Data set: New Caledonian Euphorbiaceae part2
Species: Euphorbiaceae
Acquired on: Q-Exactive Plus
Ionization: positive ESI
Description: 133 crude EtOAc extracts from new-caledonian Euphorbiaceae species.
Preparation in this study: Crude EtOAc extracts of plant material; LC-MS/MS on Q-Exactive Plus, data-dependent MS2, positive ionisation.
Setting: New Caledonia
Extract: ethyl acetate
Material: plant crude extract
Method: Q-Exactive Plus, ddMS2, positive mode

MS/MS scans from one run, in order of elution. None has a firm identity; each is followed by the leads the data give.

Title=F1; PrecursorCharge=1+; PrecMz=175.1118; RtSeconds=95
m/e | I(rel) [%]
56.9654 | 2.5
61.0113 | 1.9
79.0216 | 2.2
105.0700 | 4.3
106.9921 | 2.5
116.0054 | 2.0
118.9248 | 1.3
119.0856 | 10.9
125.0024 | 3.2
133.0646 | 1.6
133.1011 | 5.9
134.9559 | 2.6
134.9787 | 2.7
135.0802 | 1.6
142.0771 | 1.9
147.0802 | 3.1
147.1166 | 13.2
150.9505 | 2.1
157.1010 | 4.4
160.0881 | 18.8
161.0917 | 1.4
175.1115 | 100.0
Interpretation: By mass alone: 157.1010 C12H13+, 119.0856 C9H11+, 105.0700 C8H9+.

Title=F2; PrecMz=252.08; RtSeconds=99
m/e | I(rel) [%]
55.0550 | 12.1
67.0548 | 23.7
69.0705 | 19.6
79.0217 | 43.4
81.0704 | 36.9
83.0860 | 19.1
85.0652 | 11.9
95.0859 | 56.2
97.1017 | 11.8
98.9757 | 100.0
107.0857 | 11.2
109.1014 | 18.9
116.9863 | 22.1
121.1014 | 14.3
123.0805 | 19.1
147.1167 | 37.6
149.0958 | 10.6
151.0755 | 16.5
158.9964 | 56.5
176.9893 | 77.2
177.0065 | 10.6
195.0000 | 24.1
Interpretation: By mass alone: 109.1014 C8H13+, 107.0857 C8H11+, 97.1017 C7H13+, 95.0859 C7H11+, 85.0652 C5H9O+, 83.0860 C6H11+, 81.0704 C6H9+, 69.0705 C5H9+, 67.0548 C5H7+, 55.0550 C4H7+.

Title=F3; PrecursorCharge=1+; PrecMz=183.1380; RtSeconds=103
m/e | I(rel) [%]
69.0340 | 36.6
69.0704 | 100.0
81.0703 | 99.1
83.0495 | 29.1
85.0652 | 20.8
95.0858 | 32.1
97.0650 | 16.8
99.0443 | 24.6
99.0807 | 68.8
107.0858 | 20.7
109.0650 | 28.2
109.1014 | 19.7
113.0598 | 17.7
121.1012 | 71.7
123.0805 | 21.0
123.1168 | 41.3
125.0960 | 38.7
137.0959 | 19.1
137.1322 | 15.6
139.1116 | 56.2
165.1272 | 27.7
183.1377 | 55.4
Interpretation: By mass alone: 137.1322 C10H17+, 113.0598 C6H9O2+, 109.1014 C8H13+, 109.0650 C7H9O+, 107.0858 C8H11+, 99.0807 C6H11O+, 99.0443 C5H7O2+, 97.0650 C6H9O+, 95.0858 C7H11+, 85.0652 C5H9O+, 83.0495 C5H7O+, 81.0703 C6H9+, 69.0704 C5H9+, 69.0340 C4H5O+.

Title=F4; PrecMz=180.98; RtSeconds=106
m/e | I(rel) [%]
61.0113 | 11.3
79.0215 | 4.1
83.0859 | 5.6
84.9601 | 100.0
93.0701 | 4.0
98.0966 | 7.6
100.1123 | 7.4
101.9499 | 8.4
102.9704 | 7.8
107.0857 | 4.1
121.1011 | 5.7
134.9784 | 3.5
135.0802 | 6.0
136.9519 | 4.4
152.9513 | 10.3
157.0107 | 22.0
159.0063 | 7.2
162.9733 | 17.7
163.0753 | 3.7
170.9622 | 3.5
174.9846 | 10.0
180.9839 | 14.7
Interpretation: Likely inorganic or metal-containing ion. Estimated probability 0.80.

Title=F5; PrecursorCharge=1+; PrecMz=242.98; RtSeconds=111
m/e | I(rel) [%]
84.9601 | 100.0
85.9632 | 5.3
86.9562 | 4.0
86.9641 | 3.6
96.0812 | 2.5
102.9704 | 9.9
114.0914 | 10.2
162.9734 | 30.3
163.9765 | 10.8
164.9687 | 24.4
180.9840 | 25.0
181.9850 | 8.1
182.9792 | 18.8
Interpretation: Likely inorganic or metal-containing ion. Estimated probability 0.80.

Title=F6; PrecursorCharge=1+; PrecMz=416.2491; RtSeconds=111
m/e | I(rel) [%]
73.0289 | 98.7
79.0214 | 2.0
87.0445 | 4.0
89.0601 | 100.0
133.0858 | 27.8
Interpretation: By mass alone: 89.0601 C4H9O2+, 73.0289 C3H5O2+. Often a marker: 89.0601 (polyethylene glycol unit); isomers are possible.

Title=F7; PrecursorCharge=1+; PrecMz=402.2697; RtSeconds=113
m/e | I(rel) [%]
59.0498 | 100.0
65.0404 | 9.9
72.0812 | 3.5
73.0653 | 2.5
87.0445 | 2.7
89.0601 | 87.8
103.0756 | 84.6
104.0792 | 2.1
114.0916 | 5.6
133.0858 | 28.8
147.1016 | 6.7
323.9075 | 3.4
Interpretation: By mass alone: 114.0916 C6H12NO+, 103.0756 C5H11O2+, 89.0601 C4H9O2+, 59.0498 C3H7O+. Often a marker: 89.0601 (polyethylene glycol unit); isomers are possible.

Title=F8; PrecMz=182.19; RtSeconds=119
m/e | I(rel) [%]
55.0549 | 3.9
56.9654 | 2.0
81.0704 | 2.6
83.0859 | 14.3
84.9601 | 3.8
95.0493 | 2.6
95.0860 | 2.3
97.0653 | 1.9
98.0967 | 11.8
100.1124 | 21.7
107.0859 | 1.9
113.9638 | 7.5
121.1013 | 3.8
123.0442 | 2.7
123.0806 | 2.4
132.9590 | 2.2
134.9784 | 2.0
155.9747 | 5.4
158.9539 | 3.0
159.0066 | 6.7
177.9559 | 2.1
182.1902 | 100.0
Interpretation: By mass alone: 100.1124 C6H14N+, 98.0967 C6H12N+, 95.0860 C7H11+, 83.0859 C6H11+, 81.0704 C6H9+, 55.0549 C4H7+.

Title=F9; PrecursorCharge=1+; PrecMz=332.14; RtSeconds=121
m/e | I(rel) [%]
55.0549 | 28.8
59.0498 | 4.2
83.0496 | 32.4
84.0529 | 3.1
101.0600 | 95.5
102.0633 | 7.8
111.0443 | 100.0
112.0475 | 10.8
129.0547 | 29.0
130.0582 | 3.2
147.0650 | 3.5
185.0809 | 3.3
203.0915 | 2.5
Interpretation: By mass alone: 111.0443 C6H7O2+, 101.0600 C5H9O2+, 83.0496 C5H7O+, 55.0549 C4H7+.

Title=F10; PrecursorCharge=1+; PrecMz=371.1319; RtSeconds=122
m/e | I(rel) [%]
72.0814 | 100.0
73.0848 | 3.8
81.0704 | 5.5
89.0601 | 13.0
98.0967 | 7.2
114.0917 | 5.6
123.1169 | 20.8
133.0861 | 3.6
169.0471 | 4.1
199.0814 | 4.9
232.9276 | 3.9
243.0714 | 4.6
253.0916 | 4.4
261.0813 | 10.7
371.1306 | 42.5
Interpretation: By mass alone: 114.0917 C6H12NO+, 98.0967 C6H12N+, 89.0601 C4H9O2+, 81.0704 C6H9+, 72.0814 C4H10N+.

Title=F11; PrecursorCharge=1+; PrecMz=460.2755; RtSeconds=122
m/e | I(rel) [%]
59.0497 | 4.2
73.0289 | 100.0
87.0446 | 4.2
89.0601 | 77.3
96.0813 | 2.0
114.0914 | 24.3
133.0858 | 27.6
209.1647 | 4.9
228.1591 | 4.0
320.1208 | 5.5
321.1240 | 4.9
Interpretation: By mass alone: 89.0601 C4H9O2+, 73.0289 C3H5O2+. Often a marker: 89.0601 (polyethylene glycol unit); isomers are possible.

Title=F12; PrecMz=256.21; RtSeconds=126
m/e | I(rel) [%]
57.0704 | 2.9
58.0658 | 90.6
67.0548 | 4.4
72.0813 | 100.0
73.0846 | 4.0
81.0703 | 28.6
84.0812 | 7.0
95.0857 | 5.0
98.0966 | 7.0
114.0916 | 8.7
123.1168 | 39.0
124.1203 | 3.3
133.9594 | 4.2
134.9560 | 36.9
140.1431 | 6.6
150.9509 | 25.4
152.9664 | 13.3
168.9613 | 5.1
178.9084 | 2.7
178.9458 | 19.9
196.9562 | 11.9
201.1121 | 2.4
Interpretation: By mass alone: 140.1431 C9H18N+, 98.0966 C6H12N+, 95.0857 C7H11+, 84.0812 C5H10N+, 81.0703 C6H9+, 72.0813 C4H10N+, 58.0658 C3H8N+.

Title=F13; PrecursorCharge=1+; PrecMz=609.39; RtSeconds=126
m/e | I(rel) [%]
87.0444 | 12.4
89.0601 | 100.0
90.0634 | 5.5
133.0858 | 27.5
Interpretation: [M+NH4]+ of C26H54O14, probably HO-PEG13-OH, OCCOCCOCCOCCOCCOCCOCCOCCOCCOCCOCCOCCOCCO. Likely class: Organooxygen compounds. The selected precursor is its M+1 isotope peak. Estimated probability 0.82.

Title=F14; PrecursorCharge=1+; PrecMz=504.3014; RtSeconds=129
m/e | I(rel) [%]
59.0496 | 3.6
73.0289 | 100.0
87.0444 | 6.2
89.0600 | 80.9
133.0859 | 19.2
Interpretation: By mass alone: 89.0600 C4H9O2+, 87.0444 C4H7O2+, 73.0289 C3H5O2+. Often a marker: 89.0600 (polyethylene glycol unit); isomers are possible.

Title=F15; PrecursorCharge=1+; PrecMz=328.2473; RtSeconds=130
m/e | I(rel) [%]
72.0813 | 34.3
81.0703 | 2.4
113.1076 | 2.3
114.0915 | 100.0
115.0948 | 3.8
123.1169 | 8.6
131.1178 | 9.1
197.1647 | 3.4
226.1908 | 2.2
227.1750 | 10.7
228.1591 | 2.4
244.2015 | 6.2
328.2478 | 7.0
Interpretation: By mass alone: 72.0813 C4H10N+.
